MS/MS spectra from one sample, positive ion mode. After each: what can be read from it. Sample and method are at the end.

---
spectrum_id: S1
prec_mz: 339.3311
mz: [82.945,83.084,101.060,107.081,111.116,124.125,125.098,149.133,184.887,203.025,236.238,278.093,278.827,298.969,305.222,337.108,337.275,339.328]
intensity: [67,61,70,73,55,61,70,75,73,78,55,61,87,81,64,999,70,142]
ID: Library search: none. No formula scored well. By mass alone: 125.098 C8H13O+, 111.116 C8H15+, 107.081 C3H11N2O2+. Observed at 7.4 min.

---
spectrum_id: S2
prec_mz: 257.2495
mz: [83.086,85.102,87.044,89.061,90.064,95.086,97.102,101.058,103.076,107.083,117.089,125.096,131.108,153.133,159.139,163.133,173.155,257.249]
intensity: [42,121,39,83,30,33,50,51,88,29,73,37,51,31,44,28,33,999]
ion: ["C6H11+","C6H13+","C4H7O2+",null,null,"C7H11+","C7H13+",null,"C5H11O2+",null,null,"C8H13O+","C7H15O2+",null,"C9H19O2+",null,"C10H21O2+","C16H33O2+ precursor"]
ID: Tentative composition C16H33O2+. Likely class: Fatty Acyls. Observed at 7.5 min.
Ranked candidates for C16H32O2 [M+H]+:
  Methyl pentadecanoate, CCCCCCCCCCCCCCC(=O)OC, p=30%
  something else, p=70%

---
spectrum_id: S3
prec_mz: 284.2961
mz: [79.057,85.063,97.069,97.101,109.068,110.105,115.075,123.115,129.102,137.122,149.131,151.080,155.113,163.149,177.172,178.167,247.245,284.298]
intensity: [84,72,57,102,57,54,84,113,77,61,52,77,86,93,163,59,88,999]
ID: Tentative composition C18H38NO+. Observed at 7.5 min.

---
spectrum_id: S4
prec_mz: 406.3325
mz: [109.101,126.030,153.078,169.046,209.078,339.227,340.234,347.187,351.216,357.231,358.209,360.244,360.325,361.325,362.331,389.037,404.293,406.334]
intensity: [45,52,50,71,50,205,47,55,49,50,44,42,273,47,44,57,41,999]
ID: Tentative composition C25H44NO3+. Observed at 7.6 min.

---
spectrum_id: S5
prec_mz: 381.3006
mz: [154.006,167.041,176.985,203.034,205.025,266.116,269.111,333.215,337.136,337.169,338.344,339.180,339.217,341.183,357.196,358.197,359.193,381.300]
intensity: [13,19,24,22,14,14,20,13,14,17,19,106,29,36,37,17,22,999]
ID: Tentative composition C23H41O4+. This scan alone may not settle the call. Observed at 7.6 min.

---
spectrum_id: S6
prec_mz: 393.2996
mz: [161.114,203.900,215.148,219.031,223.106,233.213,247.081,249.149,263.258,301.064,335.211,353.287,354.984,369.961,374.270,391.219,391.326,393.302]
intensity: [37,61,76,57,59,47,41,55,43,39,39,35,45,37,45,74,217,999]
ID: Tentative composition C24H41O4+. This scan alone may not settle the call. Observed at 7.7 min.

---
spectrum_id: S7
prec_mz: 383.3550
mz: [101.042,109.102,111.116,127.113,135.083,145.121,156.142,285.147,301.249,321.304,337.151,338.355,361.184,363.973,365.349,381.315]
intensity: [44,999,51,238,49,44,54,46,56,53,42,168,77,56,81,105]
ion: [null,"C8H13+",null,"C8H15O+",null,null,null,null,null,null,null,null,null,null,null,null]
ID: Tentative composition C24H47O3+. This scan alone may not settle the call. Observed at 7.7 min.

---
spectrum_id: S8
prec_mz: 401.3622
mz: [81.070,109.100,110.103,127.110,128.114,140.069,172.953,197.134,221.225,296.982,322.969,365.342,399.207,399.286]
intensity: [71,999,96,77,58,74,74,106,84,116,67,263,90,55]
ion: ["C6H9+","C8H13+",null,null,null,null,null,null,null,null,null,"C24H45O2+",null,null]
ID: Tentative composition C24H49O4+. This ion alone may not settle the call. Observed at 7.7 min.

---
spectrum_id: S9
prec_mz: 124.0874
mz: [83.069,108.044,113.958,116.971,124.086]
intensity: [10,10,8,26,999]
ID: Composition C6H10N3+; not identified further. This scan alone may not settle the call. Observed at 7.8 min.

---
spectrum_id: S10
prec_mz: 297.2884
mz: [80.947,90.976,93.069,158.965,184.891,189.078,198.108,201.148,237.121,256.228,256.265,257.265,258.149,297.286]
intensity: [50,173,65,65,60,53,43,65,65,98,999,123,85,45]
ion: [null,null,null,null,null,null,null,null,null,null,"C16H34NO+",null,null,null]
ID: Tentative composition C18H37N2O+. This scan alone may not settle the call. Observed at 7.8 min.

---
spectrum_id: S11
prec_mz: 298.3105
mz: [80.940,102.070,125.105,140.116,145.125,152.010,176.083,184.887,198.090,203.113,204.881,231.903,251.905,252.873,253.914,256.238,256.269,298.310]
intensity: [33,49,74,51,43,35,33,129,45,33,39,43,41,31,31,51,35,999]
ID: Tentative composition C19H40NO+. Observed at 7.8 min.

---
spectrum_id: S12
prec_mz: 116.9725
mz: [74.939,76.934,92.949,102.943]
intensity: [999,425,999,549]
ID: Reads as inorganic or metal-containing ion. Observed at 7.9 min.

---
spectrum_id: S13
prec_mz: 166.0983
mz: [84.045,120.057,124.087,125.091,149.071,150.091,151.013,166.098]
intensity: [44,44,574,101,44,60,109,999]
ion: ["C4H6NO+","C6H6N3+","C6H10N3+",null,"C8H9N2O+",null,null,"C8H12N3O+ precursor"]
ID: Ion C8H12N3O+, likely [M+H]+ of C8H11N3O; structure open. Observed at 8.0 min.
Ranked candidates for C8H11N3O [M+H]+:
  N-(2,4-diaminophenyl)acetamide, CC(=O)Nc1ccc(N)cc1N, p=6%
  CC(=O)Nc1ccc(C)c(N)n1 (in silico), p=5%
  CC(=O)Nc1nc(N)ccc1C (in silico), p=4%
  CC(=O)Nc1cc(C)cc(N)n1 (in silico), p=4%
  something else, p=81%

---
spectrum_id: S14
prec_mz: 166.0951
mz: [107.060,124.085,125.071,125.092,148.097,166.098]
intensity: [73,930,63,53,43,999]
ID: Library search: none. No formula scored well. Losses from the precursor: C2H2O to 124.085. Observed at 8.0 min.

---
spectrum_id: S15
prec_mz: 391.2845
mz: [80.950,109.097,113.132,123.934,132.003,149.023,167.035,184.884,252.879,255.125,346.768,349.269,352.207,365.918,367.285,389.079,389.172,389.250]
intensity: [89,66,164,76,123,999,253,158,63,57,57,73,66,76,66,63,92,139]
ion: [null,null,"C8H17+",null,null,"C8H5O3+","C8H7O4+",null,null,null,null,null,null,null,null,null,null,null]
ID: Ion C24H39O4+, likely [M+H]+ of C24H38O4; structure open. Likely class: Benzene and substituted derivatives. Observed at 8.2 min.
Ranked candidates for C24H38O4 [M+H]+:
  2-hexadecoxycarbonylbenzoic acid, CCCCCCCCCCCCCCCCOC(=O)c1ccccc1C(=O)O, p=6%
  Dioctyl Phthalate, CCCCCCCCOC(=O)c1ccccc1C(=O)OCCCCCCCC, p=4%
  something else, p=90%

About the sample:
Organism or sample type: Homo sapiens
Acquired on: impact
Study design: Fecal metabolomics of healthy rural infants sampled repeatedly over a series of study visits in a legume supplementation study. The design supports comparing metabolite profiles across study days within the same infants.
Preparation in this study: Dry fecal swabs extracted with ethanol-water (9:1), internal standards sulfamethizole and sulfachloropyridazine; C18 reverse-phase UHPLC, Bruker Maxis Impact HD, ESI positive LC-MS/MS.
Run details: clinical group: healthy; time: day 24; material: feces; method: C18 reverse phase, ESI positive, Maxis Impact HD; extract: ethanol-water (9:1)
Dataset: Malawi Legume Study
Repository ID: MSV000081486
